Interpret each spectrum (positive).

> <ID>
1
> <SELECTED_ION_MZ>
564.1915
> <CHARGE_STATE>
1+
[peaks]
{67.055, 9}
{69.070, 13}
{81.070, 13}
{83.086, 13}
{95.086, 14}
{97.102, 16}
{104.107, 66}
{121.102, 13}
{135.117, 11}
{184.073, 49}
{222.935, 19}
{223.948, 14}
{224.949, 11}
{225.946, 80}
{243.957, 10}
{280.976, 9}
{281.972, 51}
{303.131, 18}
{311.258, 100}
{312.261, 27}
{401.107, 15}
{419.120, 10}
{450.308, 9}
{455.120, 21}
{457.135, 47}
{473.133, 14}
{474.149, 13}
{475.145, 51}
Low-mass fragments fit 135.117 C10H15+, 121.102 C9H13+, 104.107 C5H14NO+, 97.102 C7H13+, 95.086 C7H11+, 83.086 C6H11+, 81.070 C6H9+, 69.070 C5H9+, 67.055 C5H7+. Retention time: 1112 s.

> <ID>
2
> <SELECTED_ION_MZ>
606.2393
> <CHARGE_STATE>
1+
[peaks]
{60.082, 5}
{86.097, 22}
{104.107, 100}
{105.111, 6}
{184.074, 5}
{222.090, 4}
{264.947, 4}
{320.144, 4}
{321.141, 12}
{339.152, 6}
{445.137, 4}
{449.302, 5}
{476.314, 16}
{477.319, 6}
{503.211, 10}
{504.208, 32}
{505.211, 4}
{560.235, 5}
Low-mass fragments fit 104.107 C5H14NO+, 86.097 C5H12N+. Retention time: 1114 s.

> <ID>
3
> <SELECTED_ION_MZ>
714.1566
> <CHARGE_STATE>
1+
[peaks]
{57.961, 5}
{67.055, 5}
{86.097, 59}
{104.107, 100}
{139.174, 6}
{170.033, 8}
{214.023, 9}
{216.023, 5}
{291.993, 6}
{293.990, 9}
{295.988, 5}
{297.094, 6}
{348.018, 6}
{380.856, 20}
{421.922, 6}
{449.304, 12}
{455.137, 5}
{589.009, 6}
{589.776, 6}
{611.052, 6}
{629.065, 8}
Low-mass fragments fit 104.107 C5H14NO+, 86.097 C5H12N+, 67.055 C5H7+. Retention time: 1115 s.

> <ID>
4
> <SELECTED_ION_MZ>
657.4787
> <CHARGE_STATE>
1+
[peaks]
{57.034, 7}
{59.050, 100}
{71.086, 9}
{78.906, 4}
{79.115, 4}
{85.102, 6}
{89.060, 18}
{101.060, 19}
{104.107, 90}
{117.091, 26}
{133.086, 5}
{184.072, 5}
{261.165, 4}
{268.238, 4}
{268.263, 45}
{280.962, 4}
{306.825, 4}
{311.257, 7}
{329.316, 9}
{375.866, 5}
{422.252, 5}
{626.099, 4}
[M+H]+ of C33H68O12; probably PPG (11), CC(O)COC(C)COC(C)COC(C)COC(C)COC(C)COC(C)COC(C)COC(C)COC(C)COC(C)CO or a near isomer. Retention time: 1109 s.
Peaks: 261.165 = C20H21+; 133.086 = C6H13O3+; 117.091 = C6H13O2+; 101.060 = C5H9O2+; 89.060 = C4H9O2+; 85.102 = C6H13+; 71.086 = C5H11+; 59.050 = C3H7O+; 57.034 = C3H5O+
Possible structures for C33H68O12 [M+H]+ (probability): PPG (11), CC(O)COC(C)COC(C)COC(C)COC(C)COC(C)COC(C)COC(C)COC(C)COC(C)COC(C)CO: 45%; other: 55%

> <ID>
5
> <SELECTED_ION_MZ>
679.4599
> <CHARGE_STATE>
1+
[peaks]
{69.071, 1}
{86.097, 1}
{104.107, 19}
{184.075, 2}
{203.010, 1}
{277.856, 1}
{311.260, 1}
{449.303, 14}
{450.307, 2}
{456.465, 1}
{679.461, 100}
Best ion formula, uncertain: C33H68NaO12+. This ion alone may not settle the call. Retention time: 1110 s.

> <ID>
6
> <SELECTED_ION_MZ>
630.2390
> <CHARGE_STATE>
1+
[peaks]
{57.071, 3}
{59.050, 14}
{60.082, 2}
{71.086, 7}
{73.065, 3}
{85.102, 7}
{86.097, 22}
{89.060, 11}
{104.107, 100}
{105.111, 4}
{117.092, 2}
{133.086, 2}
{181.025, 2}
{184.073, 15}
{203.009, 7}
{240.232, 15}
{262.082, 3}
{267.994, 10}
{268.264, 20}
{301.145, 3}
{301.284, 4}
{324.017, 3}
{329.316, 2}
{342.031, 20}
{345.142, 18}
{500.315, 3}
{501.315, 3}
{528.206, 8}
Low-mass fragments fit 104.107 C5H14NO+, 89.060 C4H9O2+, 86.097 C5H12N+, 85.102 C6H13+, 71.086 C5H11+. Retention time: 1108 s.

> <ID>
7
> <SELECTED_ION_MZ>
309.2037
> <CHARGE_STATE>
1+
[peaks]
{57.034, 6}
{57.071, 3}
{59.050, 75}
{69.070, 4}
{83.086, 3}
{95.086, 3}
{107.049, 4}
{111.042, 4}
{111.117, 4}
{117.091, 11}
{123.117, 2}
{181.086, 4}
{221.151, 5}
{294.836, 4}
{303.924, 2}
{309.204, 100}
[M+Na]+ of C16H30O4; best candidate, uncertain: 2,2,4-Trimethyl-1,3-pentadienol diisobutyrate, CC(C)C(=O)OCC(C)(C)C(OC(=O)C(C)C)C(C)C. Retention time: 1110 s.
Peaks: 309.204 = precursor; 221.151 = C12H22NaO2+ (C4H8O2 lost); 117.091 = C6H13O2+; 111.117 = C8H15+; 111.042 = C4H8NaO2+; 107.049 = C7H7O+; 69.070 = C5H9+; 59.050 = C3H7O+; 57.071 = C4H9+; 57.034 = C3H5O+
Possible structures for C16H30O4 [M+Na]+ (probability): 2,2,4-Trimethyl-1,3-pentadienol diisobutyrate, CC(C)C(=O)OCC(C)(C)C(OC(=O)C(C)C)C(C)C: 51%; other: 49%

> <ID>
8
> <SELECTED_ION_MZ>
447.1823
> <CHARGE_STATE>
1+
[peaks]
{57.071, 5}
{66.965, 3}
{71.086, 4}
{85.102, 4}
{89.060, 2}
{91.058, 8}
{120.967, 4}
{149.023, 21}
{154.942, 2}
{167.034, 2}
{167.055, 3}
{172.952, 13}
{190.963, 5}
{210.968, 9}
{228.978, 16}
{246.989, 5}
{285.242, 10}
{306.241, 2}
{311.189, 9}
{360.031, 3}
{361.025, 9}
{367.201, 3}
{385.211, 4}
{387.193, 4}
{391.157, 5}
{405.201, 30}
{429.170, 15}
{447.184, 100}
Low-mass fragments fit 89.060 C4H9O2+, 85.102 C6H13+, 71.086 C5H11+, 57.071 C4H9+. Retention time: 1111 s.

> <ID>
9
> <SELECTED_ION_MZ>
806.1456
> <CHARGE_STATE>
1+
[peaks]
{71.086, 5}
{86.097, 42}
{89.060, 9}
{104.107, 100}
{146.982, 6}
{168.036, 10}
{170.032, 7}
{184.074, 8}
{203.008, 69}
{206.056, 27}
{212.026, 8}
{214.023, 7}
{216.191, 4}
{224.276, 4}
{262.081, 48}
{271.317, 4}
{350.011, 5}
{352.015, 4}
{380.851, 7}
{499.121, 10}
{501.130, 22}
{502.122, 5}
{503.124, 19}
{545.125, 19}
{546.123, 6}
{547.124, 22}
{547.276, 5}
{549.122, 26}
Low-mass fragments fit 104.107 C5H14NO+, 89.060 C4H9O2+, 86.097 C5H12N+. Retention time: 1110 s.

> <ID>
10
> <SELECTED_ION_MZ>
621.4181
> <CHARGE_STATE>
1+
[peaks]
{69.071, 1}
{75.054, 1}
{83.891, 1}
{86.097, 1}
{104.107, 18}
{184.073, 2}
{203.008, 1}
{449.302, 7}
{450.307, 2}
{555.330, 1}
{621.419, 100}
Composition C30H62NaO11+; not identified further. This ion alone may not settle the call. Retention time: 1112 s.

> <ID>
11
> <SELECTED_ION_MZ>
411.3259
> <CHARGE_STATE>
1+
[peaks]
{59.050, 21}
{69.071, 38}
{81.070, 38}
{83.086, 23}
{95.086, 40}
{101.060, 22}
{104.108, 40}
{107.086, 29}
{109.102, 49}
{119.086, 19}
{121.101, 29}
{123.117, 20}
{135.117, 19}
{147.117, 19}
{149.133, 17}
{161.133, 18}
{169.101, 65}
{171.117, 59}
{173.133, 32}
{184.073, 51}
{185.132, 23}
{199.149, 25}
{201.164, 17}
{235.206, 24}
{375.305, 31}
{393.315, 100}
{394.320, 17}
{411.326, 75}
Low-mass fragments fit 173.133 C13H17+, 171.117 C13H15+, 169.101 C13H13+, 161.133 C12H17+, 149.133 C11H17+, 135.117 C10H15+, 123.117 C9H15+, 121.101 C9H13+, 119.086 C9H11+, 109.102 C8H13+, 107.086 C8H11+, 104.108 C5H14NO+, 101.060 C5H9O2+, 95.086 C7H11+, 83.086 C6H11+, 81.070 C6H9+, 69.071 C5H9+. Retention time: 1109 s.

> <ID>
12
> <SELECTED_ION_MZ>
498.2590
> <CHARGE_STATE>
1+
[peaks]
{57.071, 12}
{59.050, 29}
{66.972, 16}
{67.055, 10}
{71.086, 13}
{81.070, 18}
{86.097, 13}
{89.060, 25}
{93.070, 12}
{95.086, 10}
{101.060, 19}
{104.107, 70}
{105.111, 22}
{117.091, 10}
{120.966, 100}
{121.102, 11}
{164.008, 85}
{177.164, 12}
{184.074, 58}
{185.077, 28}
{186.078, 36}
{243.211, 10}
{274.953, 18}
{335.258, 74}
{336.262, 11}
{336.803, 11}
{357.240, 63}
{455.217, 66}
Composition C23H42NNaO7P+; not identified further. Retention time: 1114 s.
Peaks: 455.217 = C21H37NaO7P+ (C2H5N lost); 357.240 = C21H34NaO3+; 335.258 = C19H36NaO3+; 243.211 = C18H27+; 177.164 = C13H21+; 164.008 = C2H8NNaO4P+; 121.102 = C9H13+; 117.091 = C6H13O2+; 104.107 = C5H14NO+; 101.060 = C5H9O2+; 95.086 = C7H11+; 93.070 = C7H9+; 89.060 = C4H9O2+; 86.097 = C5H12N+; 81.070 = C6H9+; 71.086 = C5H11+; 67.055 = C5H7+; 59.050 = C3H7O+; 57.071 = C4H9+

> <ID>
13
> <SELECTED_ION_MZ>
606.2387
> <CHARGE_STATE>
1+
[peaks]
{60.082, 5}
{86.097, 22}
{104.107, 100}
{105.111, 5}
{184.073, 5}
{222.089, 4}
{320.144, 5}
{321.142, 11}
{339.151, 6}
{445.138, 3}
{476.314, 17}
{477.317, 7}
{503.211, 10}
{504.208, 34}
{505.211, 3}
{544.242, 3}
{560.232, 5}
Low-mass fragments fit 104.107 C5H14NO+, 86.097 C5H12N+. Retention time: 1108 s.

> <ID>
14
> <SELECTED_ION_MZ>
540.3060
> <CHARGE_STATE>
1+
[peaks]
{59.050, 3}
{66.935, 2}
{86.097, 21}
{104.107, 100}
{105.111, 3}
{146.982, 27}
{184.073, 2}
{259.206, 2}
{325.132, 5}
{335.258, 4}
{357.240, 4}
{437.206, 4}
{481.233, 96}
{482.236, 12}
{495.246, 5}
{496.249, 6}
Ion C26H48NNaO7P+, likely [M+Na]+ of C26H48NO7P; structure open. Retention time: 1111 s.
Peaks: 481.233 = C23H39NaO7P+ (C3H9N lost); 146.982 = C2H5NaO4P+; 104.107 = C5H14NO+; 86.097 = C5H12N+

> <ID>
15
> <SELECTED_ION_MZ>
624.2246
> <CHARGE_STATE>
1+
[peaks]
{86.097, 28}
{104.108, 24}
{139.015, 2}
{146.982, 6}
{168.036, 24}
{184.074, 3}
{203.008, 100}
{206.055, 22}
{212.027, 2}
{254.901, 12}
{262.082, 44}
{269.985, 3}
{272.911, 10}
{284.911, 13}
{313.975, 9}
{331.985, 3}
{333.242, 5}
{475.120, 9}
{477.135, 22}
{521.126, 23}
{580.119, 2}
Low-mass fragments fit 104.108 C5H14NO+, 86.097 C5H12N+. Retention time: 1107 s.

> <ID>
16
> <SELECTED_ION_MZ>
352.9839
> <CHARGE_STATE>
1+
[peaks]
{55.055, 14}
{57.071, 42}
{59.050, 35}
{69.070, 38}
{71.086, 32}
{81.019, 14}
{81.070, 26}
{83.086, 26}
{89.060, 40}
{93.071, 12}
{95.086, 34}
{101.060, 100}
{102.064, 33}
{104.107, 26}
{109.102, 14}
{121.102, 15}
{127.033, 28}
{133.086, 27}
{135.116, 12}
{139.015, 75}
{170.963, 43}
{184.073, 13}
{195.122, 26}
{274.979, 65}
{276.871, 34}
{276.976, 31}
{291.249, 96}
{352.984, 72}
Low-mass fragments fit 133.086 C6H13O3+, 121.102 C9H13+, 109.102 C8H13+, 104.107 C5H14NO+, 101.060 C5H9O2+, 95.086 C7H11+, 93.071 C7H9+, 89.060 C4H9O2+, 83.086 C6H11+, 81.070 C6H9+, 71.086 C5H11+, 69.070 C5H9+, 59.050 C3H7O+, 57.071 C4H9+. Retention time: 1118 s.

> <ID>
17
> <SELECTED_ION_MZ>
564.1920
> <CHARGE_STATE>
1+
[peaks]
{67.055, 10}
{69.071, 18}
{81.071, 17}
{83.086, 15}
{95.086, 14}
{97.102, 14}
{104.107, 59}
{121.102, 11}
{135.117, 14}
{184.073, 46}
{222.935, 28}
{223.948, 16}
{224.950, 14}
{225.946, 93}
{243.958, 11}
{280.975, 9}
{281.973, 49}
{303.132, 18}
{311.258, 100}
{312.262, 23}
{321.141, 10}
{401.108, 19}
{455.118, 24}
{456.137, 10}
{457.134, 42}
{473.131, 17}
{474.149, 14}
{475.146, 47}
Precursor loses C3H9NO2 to 473.131. Low-mass fragments fit 135.117 C10H15+, 121.102 C9H13+, 104.107 C5H14NO+, 97.102 C7H13+, 95.086 C7H11+, 83.086 C6H11+, 81.071 C6H9+, 69.071 C5H9+, 67.055 C5H7+. Retention time: 1118 s.

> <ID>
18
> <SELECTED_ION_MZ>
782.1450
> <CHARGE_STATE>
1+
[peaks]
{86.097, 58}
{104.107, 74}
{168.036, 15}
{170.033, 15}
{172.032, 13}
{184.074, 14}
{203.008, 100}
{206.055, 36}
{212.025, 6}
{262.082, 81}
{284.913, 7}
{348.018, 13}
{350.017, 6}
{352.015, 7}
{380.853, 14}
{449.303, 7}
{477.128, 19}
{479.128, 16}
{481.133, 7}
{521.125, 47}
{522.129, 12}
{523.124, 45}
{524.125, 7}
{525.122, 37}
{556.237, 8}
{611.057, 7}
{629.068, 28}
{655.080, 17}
Low-mass fragments fit 104.107 C5H14NO+, 86.097 C5H12N+. Retention time: 1109 s.

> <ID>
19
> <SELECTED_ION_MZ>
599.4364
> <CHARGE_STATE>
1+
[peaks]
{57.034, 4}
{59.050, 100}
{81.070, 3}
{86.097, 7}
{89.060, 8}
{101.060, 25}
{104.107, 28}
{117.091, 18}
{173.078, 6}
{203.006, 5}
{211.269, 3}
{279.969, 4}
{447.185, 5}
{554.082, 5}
Tentatively CC(O)COC(C)COC(C)COC(C)COC(C)COCC(C)OCC(C)OCC(C)OCC(C)OCC(C)O or a related isomer (C30H62O11, [M+H]+). Retention time: 1118 s.
Peaks: 117.091 = C6H13O2+; 101.060 = C5H9O2+; 89.060 = C4H9O2+; 59.050 = C3H7O+; 57.034 = C3H5O+
Possible structures for C30H62O11 [M+H]+ (probability): PPG (10), CC(O)COC(C)COC(C)COC(C)COC(C)COC(C)COC(C)COC(C)COC(C)COC(C)CO: 30%; CC(O)COC(C)COC(C)COC(C)COC(C)COCC(C)OCC(C)OCC(C)OCC(C)OCC(C)O: 9%; other: 61%

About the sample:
Organism or sample type: Bathymodiolus azoricus
Acquired on: Q Exactive
Preparation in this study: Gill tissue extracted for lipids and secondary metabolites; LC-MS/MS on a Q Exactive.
Material: gill tissue
Project: Bathymodiolus comp
Accession: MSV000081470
